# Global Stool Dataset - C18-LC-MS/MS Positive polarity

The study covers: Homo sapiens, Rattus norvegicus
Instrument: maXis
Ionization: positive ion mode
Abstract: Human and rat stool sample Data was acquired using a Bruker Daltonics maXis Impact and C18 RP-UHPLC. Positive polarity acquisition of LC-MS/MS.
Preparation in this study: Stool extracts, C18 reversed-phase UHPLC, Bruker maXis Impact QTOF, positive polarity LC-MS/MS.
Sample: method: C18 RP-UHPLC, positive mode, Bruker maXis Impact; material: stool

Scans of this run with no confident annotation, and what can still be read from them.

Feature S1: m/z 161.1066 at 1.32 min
large (>33%): 145.0845,144.0802 [C10H10N+],143.0723 [C10H9N+•],115.0531 [C9H7+]. medium (8-33%): 155.0601,127.0529,117.0682,100.0746,91.0569,61.0916. small (<8%): 150.1205,146.0645,142.0632,128.0573,118.0613,116.0602,110.0762,104.0485 [C7H6N+],103.0542 [C8H7+],102.0450,82.1078,55.9977.
Interpretation: [M+H]+ of C10H12N2, probably Tryptamine, NCCc1c[nH]c2ccccc12. Likely class: Indoles and derivatives.
Possible structures for C10H12N2 [M+H]+ (probability): Tryptamine, NCCc1c[nH]c2ccccc12, p=0.80; none of these, p=0.20

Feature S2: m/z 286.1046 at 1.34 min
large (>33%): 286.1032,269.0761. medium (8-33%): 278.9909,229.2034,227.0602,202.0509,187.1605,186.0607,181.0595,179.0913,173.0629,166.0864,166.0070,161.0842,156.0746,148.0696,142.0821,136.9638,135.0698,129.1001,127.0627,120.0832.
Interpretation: Precursor loses NH3 to 269.0761.

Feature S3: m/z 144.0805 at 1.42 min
large (>33%): 144.0794 [precursor],117.0586,116.0597,115.0537 [C9H7+]. medium (8-33%): 142.0660,129.0527,128.0497 [C9H6N+],127.0550,91.0532 [C7H7+]. small (<8%): 141.0603,130.0466,126.0430,119.0675,118.0622,117.0379,104.0526,103.0561,93.0594,92.0554,90.0487,89.0386 [C7H5+],74.9356.
Interpretation: Composition C10H10N+; not identified further. This scan alone may not settle the call.

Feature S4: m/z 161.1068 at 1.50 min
large (>33%): 144.0795 [C10H10N+],143.0719 [C10H9N+•]. medium (8-33%): 155.0593,145.0819,128.0477,127.0537,117.0652,115.0535 [C9H7+]. small (<8%): 156.0609,146.0856,142.0663,132.1404,121.0522,118.0673,116.0583,114.9613,113.9660,106.0634,96.9026,91.0544 [C7H7+],84.9032,61.9288.
Interpretation: [M+H]+ of C10H12N2, probably Tryptamine, NCCc1c[nH]c2ccccc12. Likely class: Indoles and derivatives.
Possible structures for C10H12N2 [M+H]+ (probability): Tryptamine, NCCc1c[nH]c2ccccc12, p=0.82; none of these, p=0.18

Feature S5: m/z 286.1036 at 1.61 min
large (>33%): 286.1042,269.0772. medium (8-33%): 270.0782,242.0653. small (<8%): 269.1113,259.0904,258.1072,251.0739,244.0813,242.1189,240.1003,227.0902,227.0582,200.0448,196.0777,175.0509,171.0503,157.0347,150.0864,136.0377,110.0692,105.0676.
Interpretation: Candidate ion formulas, none certain: C11H16N3O6+ (50% of fragment height); C14H17NNaO4+ (52% of fragment height). Top candidate: [M+H]+ of C11H15N3O6. If C11H16N3O6+: fragments: 269.0772 C11H13N2O6+, 259.0904 C10H15N2O6+, 258.1072 C10H16N3O5+, 244.0813 C10H14NO6+, 242.0653 C10H12NO6+, 200.0448 C10H6N3O2+, 150.0864 C4H12N3O3+, 136.0377 C7H6NO2+. Precursor loses NH3 to 269.0772.

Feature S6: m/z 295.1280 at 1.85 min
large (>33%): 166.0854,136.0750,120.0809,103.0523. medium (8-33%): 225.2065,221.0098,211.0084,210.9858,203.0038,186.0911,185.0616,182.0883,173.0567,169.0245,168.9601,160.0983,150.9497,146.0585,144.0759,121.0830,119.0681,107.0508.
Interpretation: Ion C14H19N2O5+, likely [M+H]+ of C14H18N2O5; structure open. Some main peaks are unassigned, so the spectrum may be mixed.

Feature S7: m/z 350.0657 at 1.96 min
large (>33%): 270.1086 [C12H12N7O+]. medium (8-33%): 276.1363,271.1115,253.0805 [C12H9N6O+],252.9893,241.7725,207.0888,196.0590,170.0589,166.0844,164.0637,160.0731,145.1046,141.0650 [C6H9N2O2+],136.0755 [C8H10NO+],131.0573,129.1031,120.0783. small (<8%): 312.0764,160.9874,145.0639,110.0733.
Interpretation: [M+H]+ of C12H11N7O4S; best candidate, uncertain: Hydroxytriamterene sulfate, Nc1nc(N)c2nc(-c3ccc(OS(=O)(=O)O)cc3)c(N)nc2n1.
Possible structures for C12H11N7O4S [M+H]+ (probability): Hydroxytriamterene sulfate, Nc1nc(N)c2nc(-c3ccc(OS(=O)(=O)O)cc3)c(N)nc2n1, p=0.67; none of these, p=0.33

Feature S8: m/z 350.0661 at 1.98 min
large (>33%): 270.1096 [C12H12N7O+]. medium (8-33%): 271.1086,253.0800. small (<8%): 350.0666 [precursor],285.1064,270.1534,249.1257,246.1299,239.0234 [C8H7N4O3S+],230.9369,226.1171,221.0117 [C8H5N4O2S+],213.0175,175.0838,158.0950,132.0558 [C7H6N3+],123.0464,120.0777,107.0524,99.0512,91.8724,82.1187.
Interpretation: Ion C12H12N7O4S+, likely [M+H]+ of C12H11N7O4S; structure open.
Possible structures for C12H11N7O4S [M+H]+ (probability): Hydroxytriamterene sulfate, Nc1nc(N)c2nc(-c3ccc(OS(=O)(=O)O)cc3)c(N)nc2n1, p=0.40; Nc1nc(N)c2nc(-c3cccc(OS(=O)(=O)O)c3)c(N)nc2n1 (in silico), p=0.04; none of these, p=0.56

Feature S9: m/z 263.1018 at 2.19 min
large (>33%): 203.0805 [C11H11N2O2+],175.0854 [C10H11N2O+],158.0607,157.0761 [C10H9N2+],130.0640 [C9H8N+],120.0805 [C8H10N+],91.0538 [C7H7+]. medium (8-33%): 246.1052,245.0912 [C13H13N2O3+],204.0827,188.0704 [C11H10NO2+],177.0524,176.0887,154.0639 [C11H8N+],147.0924,146.0590 [C9H8NO+],145.0263,131.0642,121.0840,116.0701 [C5H10NO2+],103.0546 [C8H7+],92.0593.
Interpretation: Tentatively O=C(O)CC1NC(=O)C(Cc2ccccc2)NC1=O or a related isomer (C13H14N2O4, [M+H]+).
Possible structures for C13H14N2O4 [M+H]+ (probability): O=C(O)CC1NC(=O)C(Cc2ccccc2)NC1=O, p=0.64; 6-amino-3-benzyl-1,4-oxazocane-2,5,8-trione, NC1CC(=O)OC(=O)C(Cc2ccccc2)NC1=O, p=0.04; none of these, p=0.32

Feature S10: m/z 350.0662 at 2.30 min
large (>33%): 270.1091 [C12H12N7O+]. medium (8-33%): 271.1123,253.0807 [C12H9N6O+],188.0708. small (<8%): 318.0213,286.1547,255.0788,254.1510,252.1333,251.0644,243.0976 [C11H11N6O+],240.0964,228.0896,211.0667,201.1592,201.0803,195.0686,173.1300,147.8786,142.9981,139.9811,110.9769.
Interpretation: [M+H]+ of C12H11N7O4S; best candidate, uncertain: Hydroxytriamterene sulfate, Nc1nc(N)c2nc(-c3ccc(OS(=O)(=O)O)cc3)c(N)nc2n1.
Possible structures for C12H11N7O4S [M+H]+ (probability): Hydroxytriamterene sulfate, Nc1nc(N)c2nc(-c3ccc(OS(=O)(=O)O)cc3)c(N)nc2n1, p=0.51; Nc1nc(N)c2nc(-c3cccc(OS(=O)(=O)O)c3)c(N)nc2n1 (in silico), p=0.05; none of these, p=0.44

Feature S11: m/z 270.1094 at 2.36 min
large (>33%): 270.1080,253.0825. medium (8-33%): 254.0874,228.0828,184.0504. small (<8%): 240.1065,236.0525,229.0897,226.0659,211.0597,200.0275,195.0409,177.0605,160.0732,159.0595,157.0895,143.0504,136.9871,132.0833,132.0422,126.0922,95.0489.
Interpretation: Ion formula probably C12H12N7O+. Possibly formed in the source.

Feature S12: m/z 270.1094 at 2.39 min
large (>33%): 270.1083 [precursor],253.0824 [C12H9N6O+]. medium (8-33%): 226.0724 [C11H8N5O+],211.0600 [C11H7N4O+],184.0470. small (<8%): 254.0850,236.0548,228.0870 [C11H10N5O+],212.0652,209.0431,185.0574,159.0545 [C9H7N2O+],158.0626,157.0428,154.1240,151.0768,136.0735,134.0946,132.0451,120.0461,113.9322,110.0714 [C5H8N3+].
Interpretation: [M+H]+ of C12H11N7O; best candidate, uncertain: 4-(2,4,7-triaminopteridin-6-yl)phenol, Nc1nc(N)c2nc(-c3ccc(O)cc3)c(N)nc2n1. Likely class: Pteridines and derivatives.
Possible structures for C12H11N7O [M+H]+ (probability): 4-(2,4,7-triaminopteridin-6-yl)phenol, Nc1nc(N)c2nc(-c3ccc(O)cc3)c(N)nc2n1, p=0.50; Nc1nc(N)c2nc(-c3cccc(O)c3)c(N)nc2n1 (in silico), p=0.03; none of these, p=0.47

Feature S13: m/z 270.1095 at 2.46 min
large (>33%): 270.1093 [precursor],253.0822 [C12H9N6O+]. medium (8-33%): 254.0868,211.0597 [C11H7N4O+],184.0497 [C10H6N3O+],120.0440 [C7H6NO+]. small (<8%): 255.0877,243.0969 [C11H11N6O+],236.0575,228.0850,226.0724 [C11H8N5O+],209.0405,201.0744,200.0921,199.0599,185.0502,169.0392,159.0542 [C9H7N2O+],157.0385,132.0448 [C8H6NO+],131.0631,124.0581.
Interpretation: [M+H]+ of C12H11N7O; best candidate, uncertain: 4-(2,4,7-triaminopteridin-6-yl)phenol, Nc1nc(N)c2nc(-c3ccc(O)cc3)c(N)nc2n1. Likely class: Pteridines and derivatives.
Possible structures for C12H11N7O [M+H]+ (probability): 4-(2,4,7-triaminopteridin-6-yl)phenol, Nc1nc(N)c2nc(-c3ccc(O)cc3)c(N)nc2n1, p=0.52; Nc1nc(N)c2nc(-c3cccc(O)c3)c(N)nc2n1 (in silico), p=0.03; none of these, p=0.45

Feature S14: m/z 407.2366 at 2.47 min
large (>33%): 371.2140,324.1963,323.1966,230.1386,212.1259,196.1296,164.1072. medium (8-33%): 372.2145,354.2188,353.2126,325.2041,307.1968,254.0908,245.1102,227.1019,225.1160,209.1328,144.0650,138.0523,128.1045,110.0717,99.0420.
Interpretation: Precursor loses 2 H2O to 371.2140. Small ions: 164.1072 C10H14NO+, 144.0650 C6H10NO3+.

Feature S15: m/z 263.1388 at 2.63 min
large (>33%): 121.0881 [C8H11N+•],120.0804 [C8H10N+],103.0534 [C8H7+]. medium (8-33%): 256.1164,247.1336,231.1667,225.9261,213.0350,203.1024,189.0459,185.0076,180.0449,177.0576 [C13H7N+•],175.0866 [C10H11N2O+],174.0938,167.1179 [C9H15N2O+],158.0583 [C10H8NO+],143.0861 [C11H11+],124.0426,116.0894,116.0704 [C5H10NO2+],114.0659.
Interpretation: Ion C14H19N2O3+, likely [M+H]+ of C14H18N2O3; structure open. Likely class: Carboxylic acids and derivatives.

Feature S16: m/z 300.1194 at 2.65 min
large (>33%): 300.1197 [precursor],285.0954 [C14H16NNaO4+•]. medium (8-33%): 286.0995,284.0876 [C14H15NNaO4+],257.1024,242.0777 [C12H13NNaO3+],157.1332. small (<8%): 285.1590,281.1467,274.1866,257.2438,256.0959,243.0794,214.0806,188.0100,187.1075 [C11H16NaO+],170.0575,164.0435,143.1184,142.0827,116.0689,96.9947.
Interpretation: Ion formula probably C15H19NNaO4+. This ion alone may not settle the call.

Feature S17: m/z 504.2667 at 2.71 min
large (>33%): 316.1476 [C13H22N3O6+],201.1228 [C9H17N2O3+],187.1056,173.1278 [C8H17N2O2+]. medium (8-33%): 472.6952,312.1979,247.1087 [C16H13N3+•],229.1192 [C13H15N3O+•],205.0956 [C11H13N2O2+],203.1263,203.1042 [C11H13N3O+•],189.1227 [C8H17N2O3+],187.0762,183.1145,178.0560,174.1340,171.0689,155.1207,155.0805 [C7H11N2O2+],136.0724,120.0825,101.0689.
Interpretation: Ion formula probably C21H38N5O9+.

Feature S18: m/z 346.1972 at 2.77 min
large (>33%): 201.1221 [C9H17N2O3+],187.1079 [C8H15N2O3+],156.1007 [C8H14NO2+],142.0846 [C7H12NO2+]. medium (8-33%): 311.0998,310.1096,294.0872,265.1145,221.0656,211.0819 [C10H13NO4+•],202.1259,202.1007,195.0946,183.1121 [C9H15N2O2+],170.0829 [C11H10N2+•],169.0944,167.0809 [C8H11N2O2+],154.0647 [C11H8N+],141.1003,132.0970,127.0840,124.0770.
Interpretation: Ion formula probably C15H28N3O6+.
Possible structures for C15H27N3O6 [M+H]+ (probability): Leu-Asp-Val, CC(C)CC(N)C(=O)NC(CC(=O)O)C(=O)NC(C(=O)O)C(C)C, p=0.21; Asp-Leu-Val, CC(C)CC(NC(=O)C(N)CC(=O)O)C(=O)NC(C(=O)O)C(C)C, p=0.04; Asp-Ile-Val, CCC(C)C(NC(=O)C(N)CC(=O)O)C(=O)NC(C(=O)O)C(C)C, p=0.04; Val-Asp-Ile, CCC(C)C(NC(=O)C(CC(=O)O)NC(=O)C(N)C(C)C)C(=O)O, p=0.03; none of these, p=0.68

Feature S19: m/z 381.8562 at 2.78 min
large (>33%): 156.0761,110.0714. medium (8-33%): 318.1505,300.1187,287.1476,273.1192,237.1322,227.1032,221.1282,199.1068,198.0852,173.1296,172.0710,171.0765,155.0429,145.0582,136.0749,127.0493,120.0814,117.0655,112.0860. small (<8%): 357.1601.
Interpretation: Small ions: 127.0493 C5H7N2O2+, 120.0814 C8H10N+.

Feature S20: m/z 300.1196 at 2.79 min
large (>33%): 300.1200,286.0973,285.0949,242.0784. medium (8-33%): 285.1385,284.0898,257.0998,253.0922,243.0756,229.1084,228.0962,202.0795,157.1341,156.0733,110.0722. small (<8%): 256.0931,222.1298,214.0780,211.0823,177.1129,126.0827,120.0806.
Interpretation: Small ions: 120.0806 C8H10N+.

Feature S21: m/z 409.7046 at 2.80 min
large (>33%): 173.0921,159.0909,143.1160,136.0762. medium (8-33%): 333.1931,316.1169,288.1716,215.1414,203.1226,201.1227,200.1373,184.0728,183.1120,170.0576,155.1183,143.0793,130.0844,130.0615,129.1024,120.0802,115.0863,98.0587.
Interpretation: Small ions: 159.0909 C10H11N2+, 155.1183 C8H15N2O+, 136.0762 C8H10NO+, 129.1024 C6H13N2O+, 120.0802 C8H10N+, 115.0863 C5H11N2O+.

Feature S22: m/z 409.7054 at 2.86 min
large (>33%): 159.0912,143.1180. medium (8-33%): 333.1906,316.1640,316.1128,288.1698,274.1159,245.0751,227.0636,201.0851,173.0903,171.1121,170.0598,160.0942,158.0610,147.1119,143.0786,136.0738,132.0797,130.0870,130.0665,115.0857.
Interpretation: Small ions: 147.1119 C6H15N2O2+, 143.1180 C7H15N2O+, 132.0797 C9H10N+, 115.0857 C5H11N2O+.
